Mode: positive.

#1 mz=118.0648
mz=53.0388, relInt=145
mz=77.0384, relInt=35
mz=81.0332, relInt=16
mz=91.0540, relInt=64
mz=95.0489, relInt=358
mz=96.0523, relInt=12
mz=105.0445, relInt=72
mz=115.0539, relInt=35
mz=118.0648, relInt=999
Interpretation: Best ion formula, uncertain: C8H8N+. Elutes at 3.4 min.

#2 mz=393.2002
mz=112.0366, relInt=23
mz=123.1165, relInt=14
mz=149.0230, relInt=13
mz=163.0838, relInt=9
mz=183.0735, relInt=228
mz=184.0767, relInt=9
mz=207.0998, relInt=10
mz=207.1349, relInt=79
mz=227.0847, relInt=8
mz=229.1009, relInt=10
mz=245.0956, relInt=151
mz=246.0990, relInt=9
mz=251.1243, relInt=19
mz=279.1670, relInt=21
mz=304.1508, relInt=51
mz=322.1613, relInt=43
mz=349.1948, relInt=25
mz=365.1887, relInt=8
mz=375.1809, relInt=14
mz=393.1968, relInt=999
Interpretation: Best ion formula, uncertain: C18H30N2NaO6+. This scan alone may not settle the call. Confidence 0.78. Elutes at 3.4 min.
Assigned peaks: 393.1968: precursor | 322.1613: C15H25NNaO5+ (C3H5NO lost) | 304.1508: C15H23NNaO4+ (C3H7NO2 lost) | 279.1670: C13H24N2NaO3+ | 251.1243: C12H20NaO4+ | 207.1349: C11H20NaO2+ | 183.0735: C6H12N2NaO3+ | 149.0230: C8H5O3+ | 123.1165: C9H15+ | 112.0366: C3H7NNaO2+

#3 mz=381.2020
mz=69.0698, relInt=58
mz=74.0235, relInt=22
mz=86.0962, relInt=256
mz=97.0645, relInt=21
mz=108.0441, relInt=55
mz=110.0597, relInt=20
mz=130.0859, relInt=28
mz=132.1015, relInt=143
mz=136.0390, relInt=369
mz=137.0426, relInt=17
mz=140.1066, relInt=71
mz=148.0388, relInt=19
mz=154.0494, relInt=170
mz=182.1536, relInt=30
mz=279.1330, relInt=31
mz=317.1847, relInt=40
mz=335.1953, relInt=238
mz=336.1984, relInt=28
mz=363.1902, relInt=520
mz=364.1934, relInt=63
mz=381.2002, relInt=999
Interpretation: Tentative formulas, best first: C19H29N2O6+ (score 0.75, explains 90%). Top candidate: [M+H]+ of C19H28N2O6. If C19H29N2O6+: fragments: 363.1902 C19H27N2O5+, 335.1953 C18H27N2O4+, 317.1847 C18H25N2O3+, 279.1330 C14H19N2O4+, 182.1536 C11H20NO+, 154.0494 C7H8NO3+, 140.1066 C8H14NO+, 136.0390 C7H6NO2+, 132.1015 C6H14NO2+, 130.0859 C6H12NO2+, 108.0441 C6H6NO+, 97.0645 C6H9O+, 86.0962 C5H12N+, 74.0235 C2H4NO2+, 69.0698 C5H9+. Elutes at 3.6 min.

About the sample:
Organism or sample type: Alternaria
Instrument: Q Exactive
Time: 3 weeks
Method: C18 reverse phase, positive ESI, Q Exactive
Material: fungal culture extract
Extract: ethyl acetate
Dataset: Chemical and Genetic Fungal Diversity
